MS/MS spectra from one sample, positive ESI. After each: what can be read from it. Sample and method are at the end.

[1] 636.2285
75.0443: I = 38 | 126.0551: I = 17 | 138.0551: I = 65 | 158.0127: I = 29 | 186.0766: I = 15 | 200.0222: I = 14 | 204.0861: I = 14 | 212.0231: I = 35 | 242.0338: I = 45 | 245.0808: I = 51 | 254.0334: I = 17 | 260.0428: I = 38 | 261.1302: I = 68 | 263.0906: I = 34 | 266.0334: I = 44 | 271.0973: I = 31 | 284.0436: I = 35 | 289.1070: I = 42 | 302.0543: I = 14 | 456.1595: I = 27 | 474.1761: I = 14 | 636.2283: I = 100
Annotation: Neutral losses: C6H10O5 to 474.1761. Low-mass fragments fit 138.0551 C7H8NO2+, 126.0551 C6H8NO2+, 75.0443 C3H7O2+. RT 0.7 min.

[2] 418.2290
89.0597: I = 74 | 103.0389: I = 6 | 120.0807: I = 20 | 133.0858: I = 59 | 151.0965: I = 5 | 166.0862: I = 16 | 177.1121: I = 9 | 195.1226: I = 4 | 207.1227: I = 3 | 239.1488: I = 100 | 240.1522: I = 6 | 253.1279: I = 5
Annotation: Tentative composition C16H36NO11+. A better scan would help confirm this. Estimated probability 0.81. RT 0.6 min.
Annotated peaks: 253.1279 = C10H21O7+; 239.1488 = C10H23O6+; 177.1121 = C8H17O4+; 166.0862 = C9H12NO2+; 151.0965 = C6H15O4+; 103.0389 = C4H7O3+; 89.0597 = C4H9O2+

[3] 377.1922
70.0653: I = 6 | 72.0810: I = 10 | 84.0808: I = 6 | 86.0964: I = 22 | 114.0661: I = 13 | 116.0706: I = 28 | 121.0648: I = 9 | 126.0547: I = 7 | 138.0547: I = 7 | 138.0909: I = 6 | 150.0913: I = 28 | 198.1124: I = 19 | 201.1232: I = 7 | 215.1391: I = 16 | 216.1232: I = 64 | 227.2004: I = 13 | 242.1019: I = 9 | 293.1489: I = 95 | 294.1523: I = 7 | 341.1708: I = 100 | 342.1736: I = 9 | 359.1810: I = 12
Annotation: C16H29N2O8+; most likely C16H28N2O8 as [M+H]+. No structure assigned. Class: Carboxylic acids and derivatives. Estimated probability 0.88. RT 0.6 min.
Annotated peaks: 359.1810 = C16H27N2O7+; 341.1708 = C16H25N2O6+; 293.1489 = C15H21N2O4+; 242.1019 = C11H16NO5+; 227.2004 = C14H27O2+; 216.1232 = C10H18NO4+; 215.1391 = C10H19N2O3+; 201.1232 = C9H17N2O3+; 198.1124 = C10H16NO3+; 150.0913 = C9H12NO+; 138.0909 = C8H12NO+; 138.0547 = C7H8NO2+; 126.0547 = C6H8NO2+; 121.0648 = C8H9O+; 116.0706 = C5H10NO2+; 86.0964 = C5H12N+; 84.0808 = C5H10N+; 72.0810 = C4H10N+; 70.0653 = C4H8N+
Chance of each structure for C16H28N2O8 [M+H]+: CC(C)C(NCC(=O)C(O)C(O)C(O)CO)C(=O)N1CCCC1C(=O)O (in silico): 0.09; CC(C)C(NCC1(O)OC(CO)C(O)C1O)C(=O)N1CCCC1C(=O)O (in silico): 0.05; something else: 0.86

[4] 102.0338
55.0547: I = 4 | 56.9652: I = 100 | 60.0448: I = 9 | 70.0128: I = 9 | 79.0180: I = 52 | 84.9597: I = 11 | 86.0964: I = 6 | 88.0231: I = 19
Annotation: Unknown. RT 0.6 min.

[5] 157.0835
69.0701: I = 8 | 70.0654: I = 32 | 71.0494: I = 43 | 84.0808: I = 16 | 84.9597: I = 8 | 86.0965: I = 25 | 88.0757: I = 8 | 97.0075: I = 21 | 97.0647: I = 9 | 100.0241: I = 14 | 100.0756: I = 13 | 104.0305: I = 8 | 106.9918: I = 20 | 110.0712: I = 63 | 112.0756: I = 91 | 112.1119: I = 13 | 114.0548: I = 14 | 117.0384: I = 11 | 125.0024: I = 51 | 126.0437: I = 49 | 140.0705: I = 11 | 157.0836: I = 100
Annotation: Low-mass fragments fit 114.0548 C5H8NO2+, 112.0756 C6H10NO+, 110.0712 C5H8N3+, 100.0756 C5H10NO+, 88.0757 C4H10NO+, 84.0808 C5H10N+. RT 0.5 min.

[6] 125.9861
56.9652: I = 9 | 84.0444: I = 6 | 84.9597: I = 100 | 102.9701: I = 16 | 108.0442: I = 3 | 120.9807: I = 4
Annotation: Probably not a sample metabolite as such: calcium adduct ion, CaC3H4NO2+. Estimated probability 0.65. RT 0.6 min.

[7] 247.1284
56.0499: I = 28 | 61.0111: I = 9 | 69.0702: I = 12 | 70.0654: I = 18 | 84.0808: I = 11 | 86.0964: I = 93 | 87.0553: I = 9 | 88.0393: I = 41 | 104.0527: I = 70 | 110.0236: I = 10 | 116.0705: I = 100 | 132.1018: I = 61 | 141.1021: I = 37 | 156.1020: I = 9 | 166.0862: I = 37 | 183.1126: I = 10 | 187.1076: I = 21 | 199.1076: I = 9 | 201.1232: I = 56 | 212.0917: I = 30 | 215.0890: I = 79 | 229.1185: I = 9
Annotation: [M+H]+ of C10H18N2O5; a weak lead is Asp-Ile, CCC(C)C(NC(=O)C(N)CC(=O)O)C(=O)O or something close to it. Class: Carboxylic acids and derivatives. Estimated probability 0.62. RT 0.6 min.
Annotated peaks: 229.1185 = C10H17N2O4+; 212.0917 = C10H14NO4+; 201.1232 = C9H17N2O3+; 199.1076 = C9H15N2O3+; 187.1076 = C8H15N2O3+; 183.1126 = C9H15N2O2+; 166.0862 = C9H12NO2+; 156.1020 = C8H14NO2+; 141.1021 = C7H13N2O+; 132.1018 = C6H14NO2+; 116.0705 = C5H10NO2+; 110.0236 = C5H4NO2+; 88.0393 = C3H6NO2+; 87.0553 = C3H7N2O+; 86.0964 = C5H12N+; 84.0808 = C5H10N+; 70.0654 = C4H8N+; 69.0702 = C5H9+; 56.0499 = C3H6N+
Chance of each structure for C10H18N2O5 [M+H]+: Asp-Ile, CCC(C)C(NC(=O)C(N)CC(=O)O)C(=O)O: 0.62; aspartylleucine, CC(C)CC(NC(=O)C(N)CC(=O)O)C(=O)O: 0.11; something else: 0.27

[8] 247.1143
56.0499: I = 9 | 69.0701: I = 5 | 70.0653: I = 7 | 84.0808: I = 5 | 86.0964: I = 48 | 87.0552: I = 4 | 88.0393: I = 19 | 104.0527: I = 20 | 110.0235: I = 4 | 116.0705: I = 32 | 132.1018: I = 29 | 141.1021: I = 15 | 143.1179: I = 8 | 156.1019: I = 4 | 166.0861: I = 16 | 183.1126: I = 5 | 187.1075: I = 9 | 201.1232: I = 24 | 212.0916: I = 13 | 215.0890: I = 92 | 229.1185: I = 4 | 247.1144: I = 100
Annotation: Neutral losses: CH4O to 215.0890. Low-mass fragments fit 69.0701 C5H9+. RT 0.6 min.

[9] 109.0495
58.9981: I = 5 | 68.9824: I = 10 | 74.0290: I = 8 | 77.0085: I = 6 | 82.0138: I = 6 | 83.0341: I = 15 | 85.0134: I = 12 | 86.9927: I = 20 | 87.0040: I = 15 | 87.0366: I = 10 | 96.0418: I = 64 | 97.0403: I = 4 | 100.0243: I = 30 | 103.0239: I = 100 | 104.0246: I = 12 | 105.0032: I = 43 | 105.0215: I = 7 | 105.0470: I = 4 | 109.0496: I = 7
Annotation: Probably not a sample metabolite as such: magnesium adduct ion, MgC5H9O+. Estimated probability 0.75. RT 0.5 min.

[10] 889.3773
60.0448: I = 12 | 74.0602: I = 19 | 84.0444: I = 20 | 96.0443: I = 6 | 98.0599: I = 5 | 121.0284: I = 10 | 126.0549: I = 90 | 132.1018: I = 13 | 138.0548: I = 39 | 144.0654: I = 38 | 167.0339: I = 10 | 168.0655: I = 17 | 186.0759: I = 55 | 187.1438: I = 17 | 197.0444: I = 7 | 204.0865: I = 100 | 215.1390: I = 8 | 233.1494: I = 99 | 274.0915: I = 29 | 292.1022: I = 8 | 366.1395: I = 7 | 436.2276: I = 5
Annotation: Tentative composition C35H61N4O22+. Estimated probability 0.71. RT 0.6 min.
Annotated peaks: 366.1395 = C14H24NO10+; 292.1022 = C11H18NO8+; 274.0915 = C11H16NO7+; 233.1494 = C10H21N2O4+; 215.1390 = C10H19N2O3+; 204.0865 = C8H14NO5+; 197.0444 = C9H9O5+; 187.1438 = C9H19N2O2+; 186.0759 = C8H12NO4+; 168.0655 = C8H10NO3+; 167.0339 = C8H7O4+; 144.0654 = C6H10NO3+; 138.0548 = C7H8NO2+; 132.1018 = C6H14NO2+; 126.0549 = C6H8NO2+; 121.0284 = C7H5O2+; 98.0599 = C5H8NO+; 96.0443 = C5H6NO+; 84.0444 = C4H6NO+; 74.0602 = C3H8NO+; 60.0448 = C2H6NO+

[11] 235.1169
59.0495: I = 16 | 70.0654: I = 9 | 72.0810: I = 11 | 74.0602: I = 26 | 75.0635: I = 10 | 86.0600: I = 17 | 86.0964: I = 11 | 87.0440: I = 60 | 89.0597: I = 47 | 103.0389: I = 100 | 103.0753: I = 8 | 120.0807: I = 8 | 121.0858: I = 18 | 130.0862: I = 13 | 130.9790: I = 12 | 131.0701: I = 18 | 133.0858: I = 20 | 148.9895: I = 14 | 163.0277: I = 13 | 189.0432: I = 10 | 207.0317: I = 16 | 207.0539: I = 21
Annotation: Neutral losses: C6H10O4 to 89.0597. Low-mass fragments fit 131.0701 C6H11O3+, 130.0862 C6H12NO2+, 121.0858 C5H13O3+, 120.0807 C8H10N+, 103.0753 C5H11O2+, 103.0389 C4H7O3+, 89.0597 C4H9O2+, 87.0440 C4H7O2+, 86.0964 C5H12N+, 86.0600 C4H8NO+, 74.0602 C3H8NO+, 72.0810 C4H10N+, 70.0654 C4H8N+, 59.0495 C3H7O+. RT 0.6 min.

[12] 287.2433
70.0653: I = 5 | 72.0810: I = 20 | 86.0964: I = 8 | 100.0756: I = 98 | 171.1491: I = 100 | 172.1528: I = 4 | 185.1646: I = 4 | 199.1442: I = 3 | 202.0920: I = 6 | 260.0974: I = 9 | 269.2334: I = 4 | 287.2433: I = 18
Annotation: Likely N1,N12-Diacetylspermine, CC(=O)NCCCNCCCCNCCCNC(C)=O (C14H30N4O2, [M+H]+). Class: Carboximidic acids and derivatives. Estimated probability 0.72. RT 0.5 min.
Annotated peaks: 287.2433 = C14H31N4O2+ precursor; 171.1491 = C9H19N2O+; 100.0756 = C5H10NO+; 86.0964 = C5H12N+; 72.0810 = C4H10N+; 70.0653 = C4H8N+
Chance of each structure for C14H30N4O2 [M+H]+: N1,N12-Diacetylspermine, CC(=O)NCCCNCCCCNCCCNC(C)=O: 0.72; something else: 0.28

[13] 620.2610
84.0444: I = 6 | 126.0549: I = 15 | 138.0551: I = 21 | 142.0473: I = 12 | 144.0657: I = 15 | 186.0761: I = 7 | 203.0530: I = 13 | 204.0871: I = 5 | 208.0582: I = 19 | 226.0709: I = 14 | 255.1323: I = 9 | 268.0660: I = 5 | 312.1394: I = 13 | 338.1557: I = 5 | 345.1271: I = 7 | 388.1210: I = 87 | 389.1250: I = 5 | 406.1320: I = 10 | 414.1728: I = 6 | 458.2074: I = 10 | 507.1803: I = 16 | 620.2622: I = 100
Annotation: Tentative composition C24H43N3NaO14+. Another ion of the same compound would help confirm this. Estimated probability 0.65. RT 0.6 min.
Annotated peaks: 620.2622 = C24H43N3NaO14+ precursor; 406.1320 = C14H25NNaO11+; 345.1271 = C12H22N2NaO8+; 338.1557 = C12H24N3O8+; 312.1394 = C10H22N3O8+; 268.0660 = C8H14NO9+; 255.1323 = C10H20N2NaO4+; 226.0709 = C10H12NO5+; 208.0582 = C8H11NNaO4+; 204.0871 = C8H14NO5+; 203.0530 = C6H12NaO6+; 186.0761 = C8H12NO4+; 144.0657 = C6H10NO3+; 142.0473 = C4H9NNaO3+; 138.0551 = C7H8NO2+; 126.0549 = C6H8NO2+; 84.0444 = C4H6NO+

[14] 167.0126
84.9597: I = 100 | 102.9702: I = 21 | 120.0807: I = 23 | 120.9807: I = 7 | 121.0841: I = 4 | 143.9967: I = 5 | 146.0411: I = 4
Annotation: Probably not a sample metabolite as such: calcium adduct ion, CaC5H7N2O2+. Estimated probability 0.86. RT 0.6 min.

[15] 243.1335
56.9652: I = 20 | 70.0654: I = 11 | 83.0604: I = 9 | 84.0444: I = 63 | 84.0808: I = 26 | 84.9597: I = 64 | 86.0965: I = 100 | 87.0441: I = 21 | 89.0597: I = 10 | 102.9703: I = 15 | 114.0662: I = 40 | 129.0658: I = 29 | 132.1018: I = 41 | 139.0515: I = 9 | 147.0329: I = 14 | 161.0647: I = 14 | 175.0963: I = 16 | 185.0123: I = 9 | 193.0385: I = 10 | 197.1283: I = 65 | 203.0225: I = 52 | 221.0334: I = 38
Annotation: C11H19N2O4+; most likely C11H18N2O4 as [M+H]+. No structure assigned. Class: Carboxylic acids and derivatives. Estimated probability 0.79. RT 0.6 min.
Annotated peaks: 197.1283 = C10H17N2O2+; 175.0963 = C8H15O4+; 132.1018 = C6H14NO2+; 129.0658 = C5H9N2O2+; 89.0597 = C4H9O2+; 87.0441 = C4H7O2+; 86.0965 = C5H12N+; 84.0808 = C5H10N+; 84.0444 = C4H6NO+; 83.0604 = C4H7N2+; 70.0654 = C4H8N+
Chance of each structure for C11H18N2O4 [M+H]+: Pyroglutamylleucine, CC(C)CC(NC(=O)C1CCC(=O)N1)C(=O)O: 0.21; PyroglutamylIsoleucine, CCC(C)C(NC(=O)C1CCC(=O)N1)C(=O)O: 0.08; something else: 0.71

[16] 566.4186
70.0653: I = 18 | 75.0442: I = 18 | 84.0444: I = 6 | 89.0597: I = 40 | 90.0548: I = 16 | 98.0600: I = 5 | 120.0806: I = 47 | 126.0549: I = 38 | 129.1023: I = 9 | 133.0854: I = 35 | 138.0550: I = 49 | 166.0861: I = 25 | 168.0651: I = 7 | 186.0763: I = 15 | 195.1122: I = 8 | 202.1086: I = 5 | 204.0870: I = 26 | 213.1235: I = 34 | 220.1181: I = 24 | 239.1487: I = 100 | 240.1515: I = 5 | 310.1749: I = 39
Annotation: Low-mass fragments fit 138.0550 C7H8NO2+, 129.1023 C6H13N2O+, 126.0549 C6H8NO2+, 120.0806 C8H10N+, 90.0548 C3H8NO2+, 89.0597 C4H9O2+, 84.0444 C4H6NO+, 75.0442 C3H7O2+, 70.0653 C4H8N+. RT 0.5 min.

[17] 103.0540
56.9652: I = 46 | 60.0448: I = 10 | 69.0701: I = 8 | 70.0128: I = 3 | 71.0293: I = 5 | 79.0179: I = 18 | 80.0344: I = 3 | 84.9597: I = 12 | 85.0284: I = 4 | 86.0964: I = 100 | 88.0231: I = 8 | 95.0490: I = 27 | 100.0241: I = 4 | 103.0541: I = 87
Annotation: Unassigned. RT 0.5 min.

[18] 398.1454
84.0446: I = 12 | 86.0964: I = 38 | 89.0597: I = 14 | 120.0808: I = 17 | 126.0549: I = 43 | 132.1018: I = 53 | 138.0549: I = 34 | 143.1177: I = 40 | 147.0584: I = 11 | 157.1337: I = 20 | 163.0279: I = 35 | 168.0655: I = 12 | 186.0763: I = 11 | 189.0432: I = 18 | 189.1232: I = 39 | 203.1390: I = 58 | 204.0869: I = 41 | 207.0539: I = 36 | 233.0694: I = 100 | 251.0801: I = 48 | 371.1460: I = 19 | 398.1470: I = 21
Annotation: Tentative composition C18H24NO9+. A better scan would help confirm this. RT 0.5 min.

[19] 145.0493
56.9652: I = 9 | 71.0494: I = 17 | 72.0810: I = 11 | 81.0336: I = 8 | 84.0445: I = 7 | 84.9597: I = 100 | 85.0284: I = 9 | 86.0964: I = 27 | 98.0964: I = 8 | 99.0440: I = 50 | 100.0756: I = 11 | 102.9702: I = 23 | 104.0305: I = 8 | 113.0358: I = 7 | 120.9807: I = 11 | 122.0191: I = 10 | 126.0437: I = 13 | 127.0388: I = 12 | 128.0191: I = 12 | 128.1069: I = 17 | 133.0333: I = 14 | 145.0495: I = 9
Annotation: Neutral losses: H2O to 127.0388, CH2O2 to 99.0440, C2H2O3 to 71.0494. Low-mass fragments fit 127.0388 C6H7O3+, 99.0440 C5H7O2+, 85.0284 C4H5O2+, 84.0445 C4H6NO+, 81.0336 C5H5O+, 71.0494 C4H7O+. RT 0.5 min.

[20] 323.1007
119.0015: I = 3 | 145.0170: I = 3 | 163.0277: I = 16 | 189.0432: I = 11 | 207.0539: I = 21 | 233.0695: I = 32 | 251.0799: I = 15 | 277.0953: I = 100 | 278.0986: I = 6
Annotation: Likely metal adduct ion. Estimated probability 0.51. RT 0.6 min.

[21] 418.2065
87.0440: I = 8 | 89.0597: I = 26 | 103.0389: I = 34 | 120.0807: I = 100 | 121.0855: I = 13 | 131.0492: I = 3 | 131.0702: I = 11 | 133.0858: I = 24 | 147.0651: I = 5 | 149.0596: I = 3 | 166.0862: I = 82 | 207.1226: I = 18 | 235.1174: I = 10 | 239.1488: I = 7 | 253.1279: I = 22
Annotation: Candidate ion formulas, none certain: C19H32NO9+ 0.88. The first would be C19H28O9 as [M+NH4]+. If C19H32NO9+: fragment formulas: 253.1279 C10H21O7+, 239.1488 C10H23O6+, 235.1174 C10H19O6+, 207.1226 C9H19O5+, 166.0862 C9H12NO2+, 147.0651 C6H11O4+, 131.0702 C6H11O3+, 103.0389 C4H7O3+, 89.0597 C4H9O2+, 87.0440 C4H7O2+. RT 0.5 min.

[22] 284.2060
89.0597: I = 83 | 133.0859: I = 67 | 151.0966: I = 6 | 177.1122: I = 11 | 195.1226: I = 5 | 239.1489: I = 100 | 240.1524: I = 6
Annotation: [M+NH4]+ of C12H26O6; best candidate, uncertain: 3,6,9,12,15-Pentaoxaheptadecan-1-ol, CCOCCOCCOCCOCCOCCO. Class: Organooxygen compounds. Estimated probability 0.55. RT 0.6 min.
Annotated peaks: 239.1489 = C10H23O6+; 195.1226 = C8H19O5+; 151.0966 = C6H15O4+; 89.0597 = C4H9O2+
Chance of each structure for C12H26O6 [M+NH4]+: 3,6,9,12,15-Pentaoxaheptadecan-1-ol, CCOCCOCCOCCOCCOCCO: 0.55; something else: 0.45

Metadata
Organism: Homo sapiens
MS platform: Q Exactive
Study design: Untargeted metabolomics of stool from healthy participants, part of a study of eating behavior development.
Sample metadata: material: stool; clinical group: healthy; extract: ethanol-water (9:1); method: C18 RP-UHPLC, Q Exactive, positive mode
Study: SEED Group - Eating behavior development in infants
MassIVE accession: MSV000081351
